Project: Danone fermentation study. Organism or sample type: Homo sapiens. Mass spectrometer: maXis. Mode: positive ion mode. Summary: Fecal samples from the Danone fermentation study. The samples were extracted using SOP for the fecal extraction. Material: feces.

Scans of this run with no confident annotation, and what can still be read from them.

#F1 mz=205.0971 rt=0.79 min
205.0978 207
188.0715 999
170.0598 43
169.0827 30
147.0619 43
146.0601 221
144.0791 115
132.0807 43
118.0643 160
Composition C11H13N2O2+; not identified further. A better scan would help confirm this.

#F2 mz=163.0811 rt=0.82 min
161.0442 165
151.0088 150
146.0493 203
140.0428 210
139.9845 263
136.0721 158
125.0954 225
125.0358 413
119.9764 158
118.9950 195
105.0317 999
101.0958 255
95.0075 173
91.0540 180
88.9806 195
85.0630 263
No confident formula. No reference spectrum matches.

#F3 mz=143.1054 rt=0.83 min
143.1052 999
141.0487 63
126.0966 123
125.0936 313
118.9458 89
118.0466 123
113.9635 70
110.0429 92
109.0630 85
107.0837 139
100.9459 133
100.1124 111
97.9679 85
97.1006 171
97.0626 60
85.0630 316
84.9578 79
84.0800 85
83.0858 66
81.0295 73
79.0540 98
Precursor loses H2O to 125.0936, 2 H2O to 107.0837, CH2O2 to 97.1006, C2H6O to 97.0626. Small ions: 97.1006 C7H13+, 84.0800 C5H10N+, 83.0858 C6H11+. Commonly read as 84.0800 (lysine or pipecolate immonium), though other structures fit. No confident formula. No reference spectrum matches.

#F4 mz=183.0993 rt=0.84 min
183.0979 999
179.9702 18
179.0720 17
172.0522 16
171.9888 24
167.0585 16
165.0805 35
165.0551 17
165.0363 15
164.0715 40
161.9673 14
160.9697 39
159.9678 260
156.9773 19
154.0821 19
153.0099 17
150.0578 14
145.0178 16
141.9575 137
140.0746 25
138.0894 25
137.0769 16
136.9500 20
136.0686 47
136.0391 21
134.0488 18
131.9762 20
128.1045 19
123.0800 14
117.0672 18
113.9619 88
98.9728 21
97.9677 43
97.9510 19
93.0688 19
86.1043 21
Likely inorganic or metal-containing ion. A better scan would help confirm this.

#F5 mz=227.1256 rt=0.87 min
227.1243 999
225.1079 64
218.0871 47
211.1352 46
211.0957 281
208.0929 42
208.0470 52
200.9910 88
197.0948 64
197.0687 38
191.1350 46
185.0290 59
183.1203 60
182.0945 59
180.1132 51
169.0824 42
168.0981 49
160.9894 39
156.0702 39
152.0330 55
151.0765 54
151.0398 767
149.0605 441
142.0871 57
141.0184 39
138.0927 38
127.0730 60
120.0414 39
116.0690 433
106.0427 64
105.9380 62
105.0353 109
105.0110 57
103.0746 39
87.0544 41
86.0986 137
Small ions: 103.0746 C5H11O2+. No confident formula. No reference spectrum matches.

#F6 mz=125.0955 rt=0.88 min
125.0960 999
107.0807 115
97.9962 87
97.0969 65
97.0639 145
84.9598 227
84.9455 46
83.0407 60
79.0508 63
Tentative composition C8H13O+. A better scan would help confirm this.

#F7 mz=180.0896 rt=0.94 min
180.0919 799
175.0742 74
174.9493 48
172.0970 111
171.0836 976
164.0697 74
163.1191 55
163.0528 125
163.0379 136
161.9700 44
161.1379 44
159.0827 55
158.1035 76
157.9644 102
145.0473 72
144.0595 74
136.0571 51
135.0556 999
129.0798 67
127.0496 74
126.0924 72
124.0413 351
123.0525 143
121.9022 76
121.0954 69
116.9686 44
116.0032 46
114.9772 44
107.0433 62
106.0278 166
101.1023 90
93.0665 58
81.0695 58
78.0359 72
Small ions: 127.0496 C5H7N2O2+. No confident formula. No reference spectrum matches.

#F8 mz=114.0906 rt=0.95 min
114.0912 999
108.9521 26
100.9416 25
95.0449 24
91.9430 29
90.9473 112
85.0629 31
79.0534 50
Likely inorganic or metal-containing ion. A better scan would help confirm this.

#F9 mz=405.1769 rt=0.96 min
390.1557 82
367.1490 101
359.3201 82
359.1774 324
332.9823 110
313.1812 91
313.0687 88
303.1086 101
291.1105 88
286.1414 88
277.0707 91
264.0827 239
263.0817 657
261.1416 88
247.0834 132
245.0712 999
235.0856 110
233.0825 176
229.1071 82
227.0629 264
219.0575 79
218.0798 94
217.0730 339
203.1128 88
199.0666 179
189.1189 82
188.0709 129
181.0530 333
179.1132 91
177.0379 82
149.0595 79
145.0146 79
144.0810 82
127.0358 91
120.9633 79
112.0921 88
Tentative composition C22H26N2NaO4+. A better scan would help confirm this.

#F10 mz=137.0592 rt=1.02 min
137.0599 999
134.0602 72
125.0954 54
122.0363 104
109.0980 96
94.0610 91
Tentative composition C8H9O2+. May be an in-source fragment.

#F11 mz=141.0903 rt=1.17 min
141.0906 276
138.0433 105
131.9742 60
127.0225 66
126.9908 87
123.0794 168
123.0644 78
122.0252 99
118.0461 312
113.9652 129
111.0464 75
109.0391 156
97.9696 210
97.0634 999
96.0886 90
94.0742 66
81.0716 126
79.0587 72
Precursor loses H2O to 123.0794. No confident formula. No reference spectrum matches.

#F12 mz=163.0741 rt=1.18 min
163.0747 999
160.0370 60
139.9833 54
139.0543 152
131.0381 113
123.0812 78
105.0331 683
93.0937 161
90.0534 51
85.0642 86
Small ions: 85.0642 C5H9O+. No confident formula. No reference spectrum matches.

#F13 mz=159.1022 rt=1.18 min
154.0580 74
146.9667 41
146.1689 41
142.1243 50
142.0956 43
141.0900 999 C8H13O2+ loss of H2O
140.1050 59
139.0528 52
135.9884 54
125.0013 86
124.0830 50
123.0836 115
115.1069 61
112.1120 56
106.9891 88
99.0811 129 C6H11O+ loss of C2H4O2
97.0628 248
95.0827 54
84.0806 41
82.0654 61
79.0515 115
Tentative composition C8H15O3+. A better scan would help confirm this.

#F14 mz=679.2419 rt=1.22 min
451.0558 31
366.1403 425
365.1359 999 C22H21O5+
338.1096 120
337.1045 456
295.2719 32
Tentative composition C35H35N8O5S+. A better scan would help confirm this.
Chance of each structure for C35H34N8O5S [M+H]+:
[C-]#[N+]C(=Cc1cc2c(s1)-c1ccc(N(C)CCOC(=O)NCc3ccc(COc4nc(N)nc5nc[nH]c45)cc3)cc1C2(C)C)C(=O)OC, p=0.09
COC(=O)C(C#N)=Cc1cc2c(s1)-c1ccc(N(C)CCOC(=O)NCc3ccc(COc4nc(N)nc5nc[nH]c45)cc3)cc1C2(C)C, p=0.04
something else, p=0.87

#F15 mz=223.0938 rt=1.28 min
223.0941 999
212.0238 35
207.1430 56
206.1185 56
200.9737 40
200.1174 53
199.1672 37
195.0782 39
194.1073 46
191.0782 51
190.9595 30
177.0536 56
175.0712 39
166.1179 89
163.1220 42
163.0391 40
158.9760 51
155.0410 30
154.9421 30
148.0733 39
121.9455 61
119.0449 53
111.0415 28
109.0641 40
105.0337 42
Tentative composition C10H16NaO4+. A better scan would help confirm this.
